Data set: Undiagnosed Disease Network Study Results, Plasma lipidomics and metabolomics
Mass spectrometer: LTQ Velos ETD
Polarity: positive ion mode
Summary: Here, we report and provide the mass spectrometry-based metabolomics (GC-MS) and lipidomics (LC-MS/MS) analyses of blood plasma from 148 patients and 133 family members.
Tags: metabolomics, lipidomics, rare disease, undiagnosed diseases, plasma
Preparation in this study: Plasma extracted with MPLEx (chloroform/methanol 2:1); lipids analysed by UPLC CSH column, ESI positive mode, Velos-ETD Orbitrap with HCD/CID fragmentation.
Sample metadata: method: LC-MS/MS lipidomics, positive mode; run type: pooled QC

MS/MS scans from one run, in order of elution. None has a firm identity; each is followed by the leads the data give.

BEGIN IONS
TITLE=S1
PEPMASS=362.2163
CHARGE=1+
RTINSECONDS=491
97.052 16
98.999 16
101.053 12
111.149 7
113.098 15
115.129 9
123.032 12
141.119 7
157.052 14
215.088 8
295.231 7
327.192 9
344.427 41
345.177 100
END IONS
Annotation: The ion is C17H32NO7+. A better scan would help confirm this.

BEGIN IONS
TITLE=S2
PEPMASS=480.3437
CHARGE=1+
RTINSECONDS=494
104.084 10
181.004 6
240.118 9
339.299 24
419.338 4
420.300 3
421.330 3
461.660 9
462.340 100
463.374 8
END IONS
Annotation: The ion is C24H51NO6P+. A better scan would help confirm this.

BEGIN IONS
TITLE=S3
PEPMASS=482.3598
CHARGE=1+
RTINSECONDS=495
104.107 100 C5H14NO+
125.000 4
184.073 21 C5H15NO4P+
482.359 64 C24H53NO6P+ precursor
END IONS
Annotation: Likely the lipid LPC O-16:0 (C24H52NO6P, [M+H]+).

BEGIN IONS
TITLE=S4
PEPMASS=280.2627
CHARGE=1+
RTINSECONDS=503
95.085 23 C7H11+ (C11H23NO lost)
97.101 12 C7H13+ (C11H21NO lost)
109.101 23 C8H13+ (C10H21NO lost)
123.117 17 C9H15+ (C9H19NO lost)
128.107 11 C7H14NO+ (C11H20 lost)
135.117 12 C10H15+ (C8H19NO lost)
147.117 12 C11H15+ (C7H19NO lost)
149.132 13 C11H17+ (C7H17NO lost)
161.132 12
165.163 11 C12H21+ (C6H13NO lost)
179.179 11 C13H23+ (C5H11NO lost)
245.226 81 C18H29+ (H2O + NH3 lost)
263.236 100 C18H31O+ (NH3 lost)
280.263 93 C18H34NO+ precursor
END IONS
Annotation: Likely the lipid FA 18:2 amide (C18H33NO, [M+H]+).

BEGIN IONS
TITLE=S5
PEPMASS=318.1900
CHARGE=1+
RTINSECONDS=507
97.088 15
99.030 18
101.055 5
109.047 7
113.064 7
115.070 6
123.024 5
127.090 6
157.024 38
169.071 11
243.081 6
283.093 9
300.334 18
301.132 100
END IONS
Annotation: The ion is C15H28NO6+. A better scan would help confirm this. Some main peaks are unassigned, so the spectrum may be mixed.

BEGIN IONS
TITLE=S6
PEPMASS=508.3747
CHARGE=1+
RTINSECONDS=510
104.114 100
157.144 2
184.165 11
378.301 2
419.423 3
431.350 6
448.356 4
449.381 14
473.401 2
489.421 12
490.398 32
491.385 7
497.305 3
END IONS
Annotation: Ion formula probably C26H55NO6P+.

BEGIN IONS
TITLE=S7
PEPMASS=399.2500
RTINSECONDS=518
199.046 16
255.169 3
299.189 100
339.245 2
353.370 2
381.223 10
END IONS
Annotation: The ion is C18H40O7P+. A better scan would help confirm this. Some main peaks are unassigned, so the spectrum may be mixed.

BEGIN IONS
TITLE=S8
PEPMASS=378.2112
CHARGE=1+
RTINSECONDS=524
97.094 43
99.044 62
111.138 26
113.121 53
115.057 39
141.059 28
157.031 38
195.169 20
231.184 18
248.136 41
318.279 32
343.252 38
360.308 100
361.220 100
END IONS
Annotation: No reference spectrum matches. Formula: undetermined. Fragments with one fitting formula: 99.044 C5H7O2+.

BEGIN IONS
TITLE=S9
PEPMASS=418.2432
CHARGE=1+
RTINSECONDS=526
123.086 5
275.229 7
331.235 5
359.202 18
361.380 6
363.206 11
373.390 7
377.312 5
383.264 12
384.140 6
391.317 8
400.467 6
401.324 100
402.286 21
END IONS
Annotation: Ion formula probably C20H36NO8+. A better scan would help confirm this. Some main peaks are unassigned, so the spectrum may be mixed.

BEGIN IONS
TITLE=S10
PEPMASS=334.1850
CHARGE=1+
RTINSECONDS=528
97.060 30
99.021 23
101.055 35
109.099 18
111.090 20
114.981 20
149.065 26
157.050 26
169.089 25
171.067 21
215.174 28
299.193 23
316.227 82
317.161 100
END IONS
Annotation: The ion is C15H28NO7+. A better scan would help confirm this.

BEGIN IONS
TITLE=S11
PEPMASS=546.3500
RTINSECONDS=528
104.107 2
146.982 60 C2H5NaO4P+
341.304 35 C21H41O3+
363.286 2
487.278 100 C23H45NaO7P+ (C3H9N lost)
546.352 35 C26H54NNaO7P+ precursor
END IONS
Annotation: Likely the lipid LPC 18:0 (C26H54NO7P, [M+Na]+).

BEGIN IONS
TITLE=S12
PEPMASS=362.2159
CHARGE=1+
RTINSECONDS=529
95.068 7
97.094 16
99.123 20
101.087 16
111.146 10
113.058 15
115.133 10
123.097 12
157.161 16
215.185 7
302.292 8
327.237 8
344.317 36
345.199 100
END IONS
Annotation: The ion is C17H32NO7+. A better scan would help confirm this.

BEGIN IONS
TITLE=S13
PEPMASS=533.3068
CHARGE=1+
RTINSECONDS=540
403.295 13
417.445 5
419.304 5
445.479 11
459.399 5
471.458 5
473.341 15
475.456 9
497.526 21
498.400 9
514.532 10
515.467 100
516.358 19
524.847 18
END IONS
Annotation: Ion formula probably C30H45O8+. A better scan would help confirm this.

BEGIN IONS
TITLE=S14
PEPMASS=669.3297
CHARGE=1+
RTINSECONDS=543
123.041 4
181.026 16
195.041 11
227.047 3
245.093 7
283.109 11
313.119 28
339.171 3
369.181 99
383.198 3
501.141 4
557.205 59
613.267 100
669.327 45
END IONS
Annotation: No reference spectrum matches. Ranked ion formulas (unconfirmed): C41H46N2NaO5+ (score 0.10, explains 98%). Precursor loses C4H8 to 613.267.

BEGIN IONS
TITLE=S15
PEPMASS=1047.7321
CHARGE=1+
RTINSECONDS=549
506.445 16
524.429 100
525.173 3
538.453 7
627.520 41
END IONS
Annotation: The ion is C52H109N2O14P2+. A better scan would help confirm this. Some main peaks are unassigned, so the spectrum may be mixed.

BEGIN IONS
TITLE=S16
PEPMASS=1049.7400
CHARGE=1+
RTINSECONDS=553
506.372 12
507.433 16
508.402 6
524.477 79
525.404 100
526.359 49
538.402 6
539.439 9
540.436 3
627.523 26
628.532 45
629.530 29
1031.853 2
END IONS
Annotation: The ion is C52H109N2O14P2+. The selected precursor is its M+2 isotope peak.

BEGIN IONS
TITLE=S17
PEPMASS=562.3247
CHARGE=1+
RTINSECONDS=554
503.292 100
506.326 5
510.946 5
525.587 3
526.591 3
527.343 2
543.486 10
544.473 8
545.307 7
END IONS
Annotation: The ion is C26H54KNO7P+. A better scan would help confirm this.

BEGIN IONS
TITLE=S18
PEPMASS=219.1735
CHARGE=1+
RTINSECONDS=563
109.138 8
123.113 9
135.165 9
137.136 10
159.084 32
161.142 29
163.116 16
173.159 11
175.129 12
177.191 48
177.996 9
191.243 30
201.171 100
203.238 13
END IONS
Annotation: Ion formula probably C15H23O+. A better scan would help confirm this. Some main peaks are unassigned, so the spectrum may be mixed.

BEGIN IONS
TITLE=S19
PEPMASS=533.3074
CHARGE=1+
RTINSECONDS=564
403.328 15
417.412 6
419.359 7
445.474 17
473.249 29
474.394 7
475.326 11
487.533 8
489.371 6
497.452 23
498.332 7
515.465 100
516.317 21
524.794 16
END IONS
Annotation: Ion formula probably C30H45O8+. A better scan would help confirm this.

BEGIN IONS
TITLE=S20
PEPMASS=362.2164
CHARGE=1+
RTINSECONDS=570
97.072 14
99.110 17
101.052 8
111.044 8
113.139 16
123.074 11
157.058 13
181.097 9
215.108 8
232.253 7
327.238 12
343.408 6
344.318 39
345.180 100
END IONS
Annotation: The ion is C17H32NO7+. A better scan would help confirm this.

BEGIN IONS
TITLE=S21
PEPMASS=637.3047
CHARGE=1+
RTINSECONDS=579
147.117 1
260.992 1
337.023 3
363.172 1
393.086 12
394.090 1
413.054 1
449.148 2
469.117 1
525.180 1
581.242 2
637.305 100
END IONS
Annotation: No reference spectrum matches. Formula: undetermined. Precursor loses C4H8 to 581.242. Fragments with one fitting formula: 147.117 C11H15+.

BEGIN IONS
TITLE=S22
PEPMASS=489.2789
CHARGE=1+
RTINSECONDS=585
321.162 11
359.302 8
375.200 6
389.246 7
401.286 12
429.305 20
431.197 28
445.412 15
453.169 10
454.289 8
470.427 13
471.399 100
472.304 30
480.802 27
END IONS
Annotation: Ion formula probably C26H42NaO7+. A better scan would help confirm this.

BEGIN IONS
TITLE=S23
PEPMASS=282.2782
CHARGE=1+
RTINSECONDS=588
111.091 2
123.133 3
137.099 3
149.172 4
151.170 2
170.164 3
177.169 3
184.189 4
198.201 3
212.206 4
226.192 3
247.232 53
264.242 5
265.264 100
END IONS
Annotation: Ion formula probably C18H36NO+. Some main peaks are unassigned, so the spectrum may be mixed.

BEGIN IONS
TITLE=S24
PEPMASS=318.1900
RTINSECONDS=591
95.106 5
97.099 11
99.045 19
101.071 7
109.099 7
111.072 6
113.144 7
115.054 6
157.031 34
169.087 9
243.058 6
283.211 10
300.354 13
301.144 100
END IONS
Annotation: The ion is C15H28NO6+. A better scan would help confirm this. Some main peaks are unassigned, so the spectrum may be mixed.

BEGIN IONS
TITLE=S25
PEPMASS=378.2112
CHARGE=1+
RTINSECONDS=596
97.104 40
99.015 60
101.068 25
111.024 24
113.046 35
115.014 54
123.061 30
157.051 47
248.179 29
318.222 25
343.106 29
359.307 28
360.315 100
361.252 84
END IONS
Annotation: Ion formula probably C17H32NO8+. A better scan would help confirm this.

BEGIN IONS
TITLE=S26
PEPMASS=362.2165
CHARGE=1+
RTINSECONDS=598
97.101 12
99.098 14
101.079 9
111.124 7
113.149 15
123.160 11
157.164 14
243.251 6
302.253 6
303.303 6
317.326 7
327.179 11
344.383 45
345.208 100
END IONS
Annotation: The ion is C17H32NO7+. A better scan would help confirm this.

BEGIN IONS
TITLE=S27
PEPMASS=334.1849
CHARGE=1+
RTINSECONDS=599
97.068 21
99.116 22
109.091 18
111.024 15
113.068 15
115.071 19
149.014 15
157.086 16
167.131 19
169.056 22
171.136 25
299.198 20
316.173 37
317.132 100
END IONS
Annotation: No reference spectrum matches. Formula: undetermined. Fragments with one fitting formula: 157.086 C8H13O3+, 99.116 C7H15+.

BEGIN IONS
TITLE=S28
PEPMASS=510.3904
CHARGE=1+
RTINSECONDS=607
104.107 100 C5H14NO+
125.000 4
184.073 21 C5H15NO4P+
510.391 60 C26H57NO6P+ precursor
END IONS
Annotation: Likely the lipid LPC O-18:0 (C26H56NO6P, [M+H]+).

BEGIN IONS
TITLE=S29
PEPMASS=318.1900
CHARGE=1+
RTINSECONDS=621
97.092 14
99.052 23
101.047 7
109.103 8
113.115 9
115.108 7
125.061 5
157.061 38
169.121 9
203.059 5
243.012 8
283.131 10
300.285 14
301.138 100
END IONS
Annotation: The ion is C15H28NO6+. A better scan would help confirm this. Some main peaks are unassigned, so the spectrum may be mixed.
